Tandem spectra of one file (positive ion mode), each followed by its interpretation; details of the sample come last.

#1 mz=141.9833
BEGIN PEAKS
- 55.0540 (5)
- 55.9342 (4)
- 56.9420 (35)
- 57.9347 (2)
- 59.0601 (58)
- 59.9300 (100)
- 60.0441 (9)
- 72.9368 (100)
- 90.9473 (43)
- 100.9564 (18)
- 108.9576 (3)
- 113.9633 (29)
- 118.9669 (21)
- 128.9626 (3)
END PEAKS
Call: Likely inorganic or metal-containing ion. RT = 464 s

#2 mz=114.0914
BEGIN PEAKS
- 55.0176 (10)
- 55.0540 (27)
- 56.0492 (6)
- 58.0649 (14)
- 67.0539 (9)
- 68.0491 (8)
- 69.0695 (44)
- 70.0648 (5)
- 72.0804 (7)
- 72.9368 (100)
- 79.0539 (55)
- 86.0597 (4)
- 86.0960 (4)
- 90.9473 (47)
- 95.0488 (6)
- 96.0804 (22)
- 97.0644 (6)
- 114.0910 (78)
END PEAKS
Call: Likely formula C6H11NO ([M+H]+, ion C6H12NO+). RT = 465 s.
Assigned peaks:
  114.0910: precursor
  97.0644: C6H9O+ loss of NH3
  96.0804: C6H10N+ loss of H2O
  86.0597: C4H8NO+ loss of C2H4
  79.0539: C6H7+ loss of H2O + NH3
  72.0804: C4H10N+ loss of C2H2O
  70.0648: C4H8N+ loss of C2H4O
  69.0695: C5H9+ loss of CH3NO
  68.0491: C4H6N+ loss of C2H6O
  67.0539: C5H7+ loss of CH5NO
  58.0649: C3H8N+ loss of C3H4O
  56.0492: C3H6N+ loss of C3H6O
  55.0540: C4H7+ loss of C2H5NO
  55.0176: C3H3O+ loss of C3H9N
Structure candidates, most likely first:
  Caprolactam, OC1=NCCCCC1 as [M+H]+ 0.12
  Aminocaproic acid, NCCCCCC(=O)O as [M+H-H2O]+ 0.04
  Leucine, CC(C)CC(N)C(=O)O as [M+H-H2O]+ 0.04
  3-iminohexan-2-one, CCCC(=N)C(C)=O as [M+H]+ 0.03
  none of these 0.77

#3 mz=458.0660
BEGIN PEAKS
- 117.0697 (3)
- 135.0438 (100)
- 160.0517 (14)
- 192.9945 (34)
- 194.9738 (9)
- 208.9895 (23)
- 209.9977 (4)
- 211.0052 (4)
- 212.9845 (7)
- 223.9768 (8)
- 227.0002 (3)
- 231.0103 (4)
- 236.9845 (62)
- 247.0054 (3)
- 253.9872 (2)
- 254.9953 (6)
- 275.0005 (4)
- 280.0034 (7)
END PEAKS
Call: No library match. Tentative formulas, best first: C20H16N3O8S+ (score 0.48, explains 100%). RT = 467 s

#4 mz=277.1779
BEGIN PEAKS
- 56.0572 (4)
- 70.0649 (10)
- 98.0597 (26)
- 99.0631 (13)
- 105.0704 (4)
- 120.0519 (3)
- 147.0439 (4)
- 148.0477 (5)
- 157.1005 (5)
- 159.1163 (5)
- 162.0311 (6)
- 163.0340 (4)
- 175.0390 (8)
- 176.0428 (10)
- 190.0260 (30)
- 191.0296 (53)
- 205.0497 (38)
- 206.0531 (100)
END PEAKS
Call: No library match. No confident formula. Fragments with one fitting formula: 98.0597 C5H8NO+, 70.0649 C4H8N+. RT = 471 s

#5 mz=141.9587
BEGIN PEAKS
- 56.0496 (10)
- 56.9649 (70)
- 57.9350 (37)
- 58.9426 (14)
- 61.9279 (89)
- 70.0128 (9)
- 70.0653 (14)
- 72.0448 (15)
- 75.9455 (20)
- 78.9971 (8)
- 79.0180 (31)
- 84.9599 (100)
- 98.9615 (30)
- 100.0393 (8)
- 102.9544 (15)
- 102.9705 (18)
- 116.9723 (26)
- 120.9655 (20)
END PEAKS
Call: Likely inorganic or metal-containing ion. RT = 472 s

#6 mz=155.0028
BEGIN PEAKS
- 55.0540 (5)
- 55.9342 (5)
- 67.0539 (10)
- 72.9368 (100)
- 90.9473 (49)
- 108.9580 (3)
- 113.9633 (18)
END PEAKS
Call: Likely inorganic or metal-containing ion. RT = 472 s

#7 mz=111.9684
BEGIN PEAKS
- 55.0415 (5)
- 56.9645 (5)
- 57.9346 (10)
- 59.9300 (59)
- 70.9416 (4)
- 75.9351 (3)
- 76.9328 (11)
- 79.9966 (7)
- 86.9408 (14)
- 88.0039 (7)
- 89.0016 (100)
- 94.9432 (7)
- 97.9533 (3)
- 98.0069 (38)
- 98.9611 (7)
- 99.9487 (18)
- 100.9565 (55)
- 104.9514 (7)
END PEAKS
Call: Likely inorganic or metal-containing ion. RT = 472 s

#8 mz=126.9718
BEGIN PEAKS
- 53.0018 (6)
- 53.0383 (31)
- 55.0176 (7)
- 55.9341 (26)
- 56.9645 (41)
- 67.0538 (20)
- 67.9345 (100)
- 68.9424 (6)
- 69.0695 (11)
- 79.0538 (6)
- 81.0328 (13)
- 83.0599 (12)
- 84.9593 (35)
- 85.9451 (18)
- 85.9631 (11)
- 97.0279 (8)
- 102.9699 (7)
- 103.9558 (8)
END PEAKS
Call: Likely inorganic or metal-containing ion. RT = 474 s

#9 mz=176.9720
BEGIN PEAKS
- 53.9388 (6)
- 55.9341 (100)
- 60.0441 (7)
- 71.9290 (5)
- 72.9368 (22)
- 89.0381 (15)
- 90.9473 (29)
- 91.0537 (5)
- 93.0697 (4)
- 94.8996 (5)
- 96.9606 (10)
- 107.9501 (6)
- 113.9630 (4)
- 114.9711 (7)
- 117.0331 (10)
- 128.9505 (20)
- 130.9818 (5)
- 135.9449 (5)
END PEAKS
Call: Likely inorganic or metal-containing ion. RT = 476 s

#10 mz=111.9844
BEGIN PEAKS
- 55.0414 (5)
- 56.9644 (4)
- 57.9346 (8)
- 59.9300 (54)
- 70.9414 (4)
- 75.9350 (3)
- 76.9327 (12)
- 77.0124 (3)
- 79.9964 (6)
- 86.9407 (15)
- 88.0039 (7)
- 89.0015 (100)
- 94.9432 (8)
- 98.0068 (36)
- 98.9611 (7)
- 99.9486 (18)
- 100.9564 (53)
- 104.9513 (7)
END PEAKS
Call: Likely inorganic or metal-containing ion. RT = 476 s

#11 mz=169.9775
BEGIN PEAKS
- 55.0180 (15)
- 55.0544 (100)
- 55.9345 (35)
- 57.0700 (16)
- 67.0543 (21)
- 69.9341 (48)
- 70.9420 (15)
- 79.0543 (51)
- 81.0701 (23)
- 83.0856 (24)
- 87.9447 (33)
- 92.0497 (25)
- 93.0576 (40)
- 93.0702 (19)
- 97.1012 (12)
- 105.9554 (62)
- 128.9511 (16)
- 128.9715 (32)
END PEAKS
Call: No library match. No confident formula. RT = 476 s

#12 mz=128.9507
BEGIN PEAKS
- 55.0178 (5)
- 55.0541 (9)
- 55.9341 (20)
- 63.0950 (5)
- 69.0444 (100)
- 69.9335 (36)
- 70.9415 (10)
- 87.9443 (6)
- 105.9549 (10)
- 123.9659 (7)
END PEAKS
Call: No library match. No confident formula. RT = 477 s

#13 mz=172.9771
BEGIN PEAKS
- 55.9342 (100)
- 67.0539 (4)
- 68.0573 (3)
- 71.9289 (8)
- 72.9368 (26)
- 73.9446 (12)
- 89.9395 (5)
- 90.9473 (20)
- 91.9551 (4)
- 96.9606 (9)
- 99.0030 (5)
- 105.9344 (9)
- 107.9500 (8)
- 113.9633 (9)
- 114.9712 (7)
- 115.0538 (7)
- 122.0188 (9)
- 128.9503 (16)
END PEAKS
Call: Likely inorganic or metal-containing ion. RT = 477 s

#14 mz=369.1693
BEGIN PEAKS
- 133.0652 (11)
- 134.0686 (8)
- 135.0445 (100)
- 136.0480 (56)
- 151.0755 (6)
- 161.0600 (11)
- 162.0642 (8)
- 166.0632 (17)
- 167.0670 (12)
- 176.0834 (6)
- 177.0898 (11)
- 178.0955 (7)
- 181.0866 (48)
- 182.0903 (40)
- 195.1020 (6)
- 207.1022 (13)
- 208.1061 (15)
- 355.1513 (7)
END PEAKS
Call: Ion formula probably C22H25O5+. This ion alone may not settle the call. RT = 478 s

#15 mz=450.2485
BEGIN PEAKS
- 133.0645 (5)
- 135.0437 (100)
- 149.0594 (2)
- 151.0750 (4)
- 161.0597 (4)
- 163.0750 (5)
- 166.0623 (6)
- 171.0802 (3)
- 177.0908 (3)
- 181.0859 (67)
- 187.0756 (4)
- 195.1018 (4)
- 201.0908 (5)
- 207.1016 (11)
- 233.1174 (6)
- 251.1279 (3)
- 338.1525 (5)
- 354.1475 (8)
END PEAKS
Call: [M+NH4]+ of C24H32O7; best candidate, uncertain: COCC(Cc1ccc2c(c1)OCO2)C(COC)Cc1cc(OC)c(OC)c(OC)c1. Likely class: Dibenzylbutane lignans. RT = 478 s.
Assigned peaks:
  233.1174: C14H17O3+
  207.1016: C12H15O3+
  201.0908: C13H13O2+
  195.1018: C11H15O3+
  181.0859: C10H13O3+
  163.0750: C10H11O2+
  135.0437: C8H7O2+
  133.0645: C9H9O+
Structure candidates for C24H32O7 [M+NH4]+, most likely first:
  COCC(Cc1ccc2c(c1)OCO2)C(COC)Cc1cc(OC)c(OC)c(OC)c1 0.69
  none of these 0.31

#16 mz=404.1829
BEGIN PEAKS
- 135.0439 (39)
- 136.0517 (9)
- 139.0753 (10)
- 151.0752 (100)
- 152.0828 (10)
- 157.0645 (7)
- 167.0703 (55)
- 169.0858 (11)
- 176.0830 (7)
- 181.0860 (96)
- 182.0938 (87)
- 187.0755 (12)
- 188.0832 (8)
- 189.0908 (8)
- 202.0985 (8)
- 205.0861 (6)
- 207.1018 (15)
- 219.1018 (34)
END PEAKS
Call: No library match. Tentative formulas, best first: C18H31NO7P+ (score 0.63, explains 100%). Assuming C18H31NO7P+: assigned ions: 219.1018 C13H15O3+, 207.1018 C12H15O3+, 205.0861 C12H13O3+, 189.0908 C12H13O2+, 187.0755 C12H11O2+, 182.0938 C6H17NO3P+, 181.0860 C10H13O3+, 169.0858 C9H13O3+, 167.0703 C9H11O3+, 157.0645 C11H9O+, 151.0752 C9H11O2+, 139.0753 C8H11O2+, 135.0439 C8H7O2+. RT = 478 s

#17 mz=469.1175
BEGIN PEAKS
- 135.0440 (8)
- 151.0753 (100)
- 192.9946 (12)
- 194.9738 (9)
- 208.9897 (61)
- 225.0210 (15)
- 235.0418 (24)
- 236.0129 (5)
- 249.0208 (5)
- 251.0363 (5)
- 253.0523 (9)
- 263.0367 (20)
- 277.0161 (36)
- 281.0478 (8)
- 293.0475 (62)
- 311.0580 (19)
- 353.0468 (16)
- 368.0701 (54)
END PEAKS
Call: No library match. Tentative formulas, best first: C21H25O10S+ (score 0.53, explains 100%). The first would be C21H24O10S as [M+H]+. Assuming C21H25O10S+: assigned ions: 353.0468 C19H13O5S+, 311.0580 C14H15O6S+, 293.0475 C14H13O5S+, 281.0478 C13H13O5S+, 277.0161 C13H9O5S+, 263.0367 C13H11O4S+, 253.0523 C12H13O4S+, 251.0363 C12H11O4S+, 249.0208 C12H9O4S+, 235.0418 C12H11O3S+, 225.0210 C10H9O4S+, 208.9897 C9H5O4S+, 192.9946 C9H5O3S+, 151.0753 C9H11O2+, 135.0440 C8H7O2+. RT = 479 s

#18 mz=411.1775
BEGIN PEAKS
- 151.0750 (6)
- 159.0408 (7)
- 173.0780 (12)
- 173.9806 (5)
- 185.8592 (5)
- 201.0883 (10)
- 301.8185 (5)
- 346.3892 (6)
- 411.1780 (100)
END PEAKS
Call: Ion formula probably C22H28NaO6+. RT = 479 s.
Assigned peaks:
  411.1780: precursor
  201.0883: C11H14NaO2+
  173.0780: C6H14NaO4+
  159.0408: C8H8NaO2+
  151.0750: C9H11O2+
Structure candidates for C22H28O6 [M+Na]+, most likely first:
  COc1ccc(CC2COC(c3ccc(OC)c(OC)c3)C2CO)cc1OC 0.10
  COc1ccc(C2c3cc(OC)c(OC)cc3CC(CO)C2CO)cc1OC 0.03
  none of these 0.87

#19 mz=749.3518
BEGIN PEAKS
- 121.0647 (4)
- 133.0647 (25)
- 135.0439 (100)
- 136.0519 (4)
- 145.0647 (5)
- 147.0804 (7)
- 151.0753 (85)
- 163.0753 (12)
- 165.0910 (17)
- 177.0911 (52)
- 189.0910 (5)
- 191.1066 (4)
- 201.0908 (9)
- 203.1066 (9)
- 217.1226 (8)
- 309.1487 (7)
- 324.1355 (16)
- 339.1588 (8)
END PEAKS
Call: Ion formula probably C42H53O12+. RT = 480 s.
Assigned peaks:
  339.1588: C21H23O4+
  324.1355: C20H20O4+•
  309.1487: C20H21O3+
  217.1226: C14H17O2+
  203.1066: C13H15O2+
  201.0908: C13H13O2+
  191.1066: C12H15O2+
  189.0910: C12H13O2+
  177.0911: C11H13O2+
  165.0910: C10H13O2+
  163.0753: C10H11O2+
  151.0753: C9H11O2+
  147.0804: C10H11O+
  145.0647: C10H9O+
  135.0439: C8H7O2+
  133.0647: C9H9O+
  121.0647: C8H9O+
Structure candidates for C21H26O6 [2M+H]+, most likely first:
  COc1ccc(CC(CO)C(CO)Cc2ccc3c(c2)OCO3)cc1OC 0.30
  none of these 0.70

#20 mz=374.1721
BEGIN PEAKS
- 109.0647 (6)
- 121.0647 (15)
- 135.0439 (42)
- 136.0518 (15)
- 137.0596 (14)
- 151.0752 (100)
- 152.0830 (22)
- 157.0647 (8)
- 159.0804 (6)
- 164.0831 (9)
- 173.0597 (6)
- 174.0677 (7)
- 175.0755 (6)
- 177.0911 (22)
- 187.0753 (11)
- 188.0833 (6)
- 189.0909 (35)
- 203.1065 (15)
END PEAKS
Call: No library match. Tentative formulas, best first: C19H24N3O5+ (score 0.21, explains 100%). Fragments with one fitting formula: 151.0752 C9H11O2+, 137.0596 C8H9O2+, 121.0647 C8H9O+, 109.0647 C7H9O+. RT = 480 s

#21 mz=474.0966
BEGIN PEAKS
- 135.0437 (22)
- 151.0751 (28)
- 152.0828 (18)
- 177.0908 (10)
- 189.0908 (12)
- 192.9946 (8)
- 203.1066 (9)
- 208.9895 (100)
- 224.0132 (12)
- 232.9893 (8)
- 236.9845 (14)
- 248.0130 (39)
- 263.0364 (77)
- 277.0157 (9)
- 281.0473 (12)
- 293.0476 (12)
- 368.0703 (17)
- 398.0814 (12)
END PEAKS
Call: Likely metal adduct ion. RT = 481 s

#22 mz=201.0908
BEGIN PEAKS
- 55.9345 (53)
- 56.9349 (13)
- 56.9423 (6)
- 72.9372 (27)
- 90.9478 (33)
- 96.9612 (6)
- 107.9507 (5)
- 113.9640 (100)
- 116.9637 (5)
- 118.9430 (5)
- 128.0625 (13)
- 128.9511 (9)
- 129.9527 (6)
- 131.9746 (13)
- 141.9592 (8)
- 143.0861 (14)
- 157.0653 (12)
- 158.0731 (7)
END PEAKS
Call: The ion is C13H13O2+. A better scan would help confirm this. Some main peaks are unassigned, so the spectrum may be mixed. RT = 482 s

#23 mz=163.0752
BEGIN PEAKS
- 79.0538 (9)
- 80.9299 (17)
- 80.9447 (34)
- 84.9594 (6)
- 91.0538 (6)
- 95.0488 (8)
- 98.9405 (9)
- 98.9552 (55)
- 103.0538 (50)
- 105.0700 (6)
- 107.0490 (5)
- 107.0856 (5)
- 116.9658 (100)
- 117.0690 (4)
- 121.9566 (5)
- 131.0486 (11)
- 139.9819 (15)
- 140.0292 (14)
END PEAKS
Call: The ion is C10H11O2+. Possibly formed in the source. Some main peaks are unassigned, so the spectrum may be mixed. RT = 482 s

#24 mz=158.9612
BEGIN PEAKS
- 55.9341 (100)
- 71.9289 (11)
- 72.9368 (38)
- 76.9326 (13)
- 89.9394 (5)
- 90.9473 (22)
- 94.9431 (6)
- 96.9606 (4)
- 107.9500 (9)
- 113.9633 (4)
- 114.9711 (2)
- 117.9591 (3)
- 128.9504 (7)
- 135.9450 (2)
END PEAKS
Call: Likely inorganic or metal-containing ion. RT = 483 s

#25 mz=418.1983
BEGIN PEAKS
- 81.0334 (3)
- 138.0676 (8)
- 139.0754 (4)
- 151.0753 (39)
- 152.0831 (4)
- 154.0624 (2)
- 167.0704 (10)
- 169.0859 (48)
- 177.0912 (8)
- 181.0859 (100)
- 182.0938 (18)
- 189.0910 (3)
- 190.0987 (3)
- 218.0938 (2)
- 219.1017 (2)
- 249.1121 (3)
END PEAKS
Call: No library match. Tentative formulas, best first: C19H33NO7P+ (score 0.34, explains 100%); C21H28N3O6+ (score 0.14, explains 100%). Fragments with one fitting formula: 169.0859 C9H13O3+, 167.0704 C9H11O3+, 151.0753 C9H11O2+. RT = 484 s

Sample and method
Organism: Piper nigrum
Study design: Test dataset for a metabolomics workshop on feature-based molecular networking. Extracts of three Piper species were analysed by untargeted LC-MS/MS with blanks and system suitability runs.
Run details: method: Orbitrap ID-X, LC-MS/MS
Title: MZmine-GNPS FBMN-IIMN Workshop Prague 2021 Raw and Processeed Data
